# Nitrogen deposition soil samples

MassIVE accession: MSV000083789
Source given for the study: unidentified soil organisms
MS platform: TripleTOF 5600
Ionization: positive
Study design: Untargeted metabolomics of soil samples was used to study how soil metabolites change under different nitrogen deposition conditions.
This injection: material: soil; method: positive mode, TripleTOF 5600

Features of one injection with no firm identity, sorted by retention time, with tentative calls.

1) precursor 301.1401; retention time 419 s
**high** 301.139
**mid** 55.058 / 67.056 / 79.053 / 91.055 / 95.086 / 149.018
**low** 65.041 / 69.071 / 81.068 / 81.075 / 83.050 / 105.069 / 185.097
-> Main product ions: 95.086 C7H11+, 91.055 C7H7+, 83.050 C5H7O+. Best ion formula, uncertain: C16H22NaO4+.

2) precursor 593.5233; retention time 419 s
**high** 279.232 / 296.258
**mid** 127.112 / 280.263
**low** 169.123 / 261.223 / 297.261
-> Formula candidates: C36H69N2O4+ 0.31. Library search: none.

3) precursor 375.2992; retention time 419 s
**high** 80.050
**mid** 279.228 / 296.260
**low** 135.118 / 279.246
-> Peaks explained: 296.260 C18H34NO2+, 279.246 C17H31N2O+, 135.118 C10H15+, 80.050 C5H6N+. Ion C23H39N2O2+, likely [M+H]+ of C23H38N2O2; structure open.

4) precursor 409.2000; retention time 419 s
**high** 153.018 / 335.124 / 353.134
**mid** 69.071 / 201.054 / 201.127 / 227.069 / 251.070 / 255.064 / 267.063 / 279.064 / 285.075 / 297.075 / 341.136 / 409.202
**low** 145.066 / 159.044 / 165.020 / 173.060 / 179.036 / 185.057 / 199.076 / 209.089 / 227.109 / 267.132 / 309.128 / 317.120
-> Losses from the precursor: C5H8 to 341.136. Fragments: 297.075 C17H13O5+, 279.064 C17H11O4+, 267.063 C16H11O4+, 255.064 C15H11O4+, 201.127 C14H17O+, 153.018 C7H5O4+. Composition C25H29O5+; not identified further.

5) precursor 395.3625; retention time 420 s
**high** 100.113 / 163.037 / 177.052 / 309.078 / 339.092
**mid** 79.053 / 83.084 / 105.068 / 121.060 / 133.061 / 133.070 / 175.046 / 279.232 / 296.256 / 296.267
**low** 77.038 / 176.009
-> Fragments with one fitting formula: 100.113 C6H14N+, 83.084 C6H11+. No confident formula. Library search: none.

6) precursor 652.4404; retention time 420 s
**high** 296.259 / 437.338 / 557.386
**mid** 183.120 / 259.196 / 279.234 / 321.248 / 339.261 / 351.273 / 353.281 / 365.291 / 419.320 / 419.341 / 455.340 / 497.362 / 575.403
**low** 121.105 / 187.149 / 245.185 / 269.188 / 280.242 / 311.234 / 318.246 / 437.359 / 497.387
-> Main product ions: 557.386 C34H53O6+, 419.320 C26H43O4+, 365.291 C19H41O6+, 353.281 C25H37O+, 296.259 C18H34NO2+, 279.234 C18H31O2+. Best ion formula, uncertain: C36H62NO9+.

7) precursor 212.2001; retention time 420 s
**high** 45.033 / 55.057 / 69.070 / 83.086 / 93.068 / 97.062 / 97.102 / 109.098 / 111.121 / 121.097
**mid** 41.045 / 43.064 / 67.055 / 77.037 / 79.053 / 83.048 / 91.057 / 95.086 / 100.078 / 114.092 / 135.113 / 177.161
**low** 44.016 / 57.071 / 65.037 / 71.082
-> Composition C13H26NO+; not identified further. This scan alone may not settle the call. Much of the strong signal is not assigned to this ion.

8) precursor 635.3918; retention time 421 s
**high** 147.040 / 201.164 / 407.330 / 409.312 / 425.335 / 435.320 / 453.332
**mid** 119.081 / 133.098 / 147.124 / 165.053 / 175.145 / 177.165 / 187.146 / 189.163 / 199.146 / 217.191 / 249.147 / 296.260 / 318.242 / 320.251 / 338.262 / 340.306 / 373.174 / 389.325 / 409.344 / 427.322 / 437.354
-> Ion C39H55O7+, likely [M+H]+ of C39H54O7; structure open.

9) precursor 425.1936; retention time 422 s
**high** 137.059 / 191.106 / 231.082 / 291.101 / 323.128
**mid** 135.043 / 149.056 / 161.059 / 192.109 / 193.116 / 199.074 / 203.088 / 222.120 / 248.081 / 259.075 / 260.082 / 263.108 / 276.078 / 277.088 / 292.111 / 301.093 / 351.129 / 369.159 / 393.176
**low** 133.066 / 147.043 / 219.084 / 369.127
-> Peaks explained: 291.101 C19H15O3+, 231.082 C17H11O+, 137.059 C8H9O2+. Ion C25H29O6+, likely [M+H]+ of C25H28O6; structure open.
Possible structures for C25H30O7 [M+H-H2O]+ (probability): 11% COc1cc(C2Oc3c(OC)cc(C=CCO)cc3C2COC(=O)CC(C)C)ccc1O (in silico); 89% something else

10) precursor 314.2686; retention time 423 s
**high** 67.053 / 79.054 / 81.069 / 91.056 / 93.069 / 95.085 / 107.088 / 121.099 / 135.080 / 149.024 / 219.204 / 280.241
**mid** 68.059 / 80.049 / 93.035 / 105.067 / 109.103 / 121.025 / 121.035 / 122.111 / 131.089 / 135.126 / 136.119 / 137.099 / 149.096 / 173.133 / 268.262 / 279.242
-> Losses from the precursor: CH2O2 to 268.262. Peaks explained: 93.069 C7H9+, 81.069 C6H9+, 79.054 C6H7+. Composition C18H36NO3+; not identified further.

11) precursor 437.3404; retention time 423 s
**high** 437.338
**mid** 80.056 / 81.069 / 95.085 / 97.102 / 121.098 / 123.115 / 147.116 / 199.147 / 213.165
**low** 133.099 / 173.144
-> Assigned ions: 213.165 C16H21+, 199.147 C15H19+, 147.116 C11H15+, 95.085 C7H11+. Best ion formula, uncertain: C30H45O2+.

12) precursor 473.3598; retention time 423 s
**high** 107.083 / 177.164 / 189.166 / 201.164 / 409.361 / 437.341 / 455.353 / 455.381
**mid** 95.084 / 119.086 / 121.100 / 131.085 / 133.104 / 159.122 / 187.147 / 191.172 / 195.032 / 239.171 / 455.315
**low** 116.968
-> Losses from the precursor: 2 H2O to 437.341. Fragment formulas: 455.353 C30H47O3+, 437.341 C30H45O2+, 201.164 C15H21+, 177.164 C13H21+. Best ion formula, uncertain: C30H49O4+.
Possible structures for C30H48O4 [M+H]+ (probability): 5% Triptotriterpenic acid A, CC1(C(=O)O)CC(O)C2(C)CCC3(C)C(=CCC4C5(C)CCC(O)C(C)(C)C5CCC43C)C2C1; 3% Echinocystic acid, CC1(C)CCC2(C(=O)O)C(O)CC3(C)C(=CCC4C5(C)CCC(O)C(C)(C)C5CCC43C)C2C1; 3% Pomolic acid, CC1CCC2(C(=O)O)CCC3(C)C(=CCC4C5(C)CCC(O)C(C)(C)C5CCC43C)C2C1(C)O; 89% something else

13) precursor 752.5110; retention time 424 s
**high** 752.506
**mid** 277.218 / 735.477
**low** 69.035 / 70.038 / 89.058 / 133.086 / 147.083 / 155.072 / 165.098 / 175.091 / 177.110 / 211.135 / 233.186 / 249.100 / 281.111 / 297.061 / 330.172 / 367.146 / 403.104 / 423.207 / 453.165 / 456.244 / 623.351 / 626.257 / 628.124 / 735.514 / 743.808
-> Fragments with one fitting formula: 89.058 C4H9O2+, 69.035 C4H5O+. Possible markers: 89.058 (polyethylene glycol unit). No confident formula. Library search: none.

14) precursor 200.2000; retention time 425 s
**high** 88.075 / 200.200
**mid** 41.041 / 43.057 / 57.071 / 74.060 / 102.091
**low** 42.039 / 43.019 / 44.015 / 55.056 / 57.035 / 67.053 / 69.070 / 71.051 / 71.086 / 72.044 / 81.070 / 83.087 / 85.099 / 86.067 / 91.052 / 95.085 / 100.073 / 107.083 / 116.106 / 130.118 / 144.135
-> Assigned ions: 102.091 C5H12NO+, 88.075 C4H10NO+, 74.060 C3H8NO+, 69.070 C5H9+, 57.071 C4H9+, 43.019 C2H3O+. [M+H]+ of C12H25NO; a weak lead is Dodecanamide, CCCCCCCCCCCC(N)=O or something close to it.
Possible structures for C12H25NO [M+H]+ (probability): 61% Dodecanamide, CCCCCCCCCCCC(N)=O; 39% something else

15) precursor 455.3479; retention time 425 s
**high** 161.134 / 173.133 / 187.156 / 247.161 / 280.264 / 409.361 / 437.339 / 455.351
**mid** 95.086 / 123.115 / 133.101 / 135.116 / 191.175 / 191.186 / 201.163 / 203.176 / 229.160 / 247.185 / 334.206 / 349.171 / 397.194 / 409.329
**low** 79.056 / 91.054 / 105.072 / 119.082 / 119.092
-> Losses from the precursor: H2O to 437.339. Composition C30H47O3+; not identified further. This scan alone may not settle the call.

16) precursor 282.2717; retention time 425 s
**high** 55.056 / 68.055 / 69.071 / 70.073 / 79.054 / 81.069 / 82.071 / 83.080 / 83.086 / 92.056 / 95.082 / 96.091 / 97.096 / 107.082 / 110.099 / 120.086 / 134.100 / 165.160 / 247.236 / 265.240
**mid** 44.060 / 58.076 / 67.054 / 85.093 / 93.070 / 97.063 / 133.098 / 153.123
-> Losses from the precursor: H2O + NH3 to 247.236. Fragments with one fitting formula: 69.071 C5H9+, 67.054 C5H7+, 55.056 C4H7+. No confident formula. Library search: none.

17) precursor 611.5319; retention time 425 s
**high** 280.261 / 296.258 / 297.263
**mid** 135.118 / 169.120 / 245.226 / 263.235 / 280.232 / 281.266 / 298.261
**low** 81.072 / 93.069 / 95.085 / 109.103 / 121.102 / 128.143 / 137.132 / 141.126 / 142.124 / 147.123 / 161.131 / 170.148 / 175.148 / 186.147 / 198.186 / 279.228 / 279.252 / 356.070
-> Fragments with one fitting formula: 135.118 C10H15+, 128.143 C8H18N+, 109.103 C8H13+. No confident formula. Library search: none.

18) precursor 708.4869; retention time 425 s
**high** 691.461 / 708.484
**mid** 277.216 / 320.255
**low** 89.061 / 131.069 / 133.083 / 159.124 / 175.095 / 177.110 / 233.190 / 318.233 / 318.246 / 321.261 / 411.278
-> Losses from the precursor: NH3 to 691.461. Fragments with one fitting formula: 89.061 C4H9O2+. No confident formula. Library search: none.

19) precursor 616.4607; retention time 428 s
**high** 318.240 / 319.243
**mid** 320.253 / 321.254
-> Formula candidates: C37H62NO6+ 0.11; C34H66NO6S+ 0.09. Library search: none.
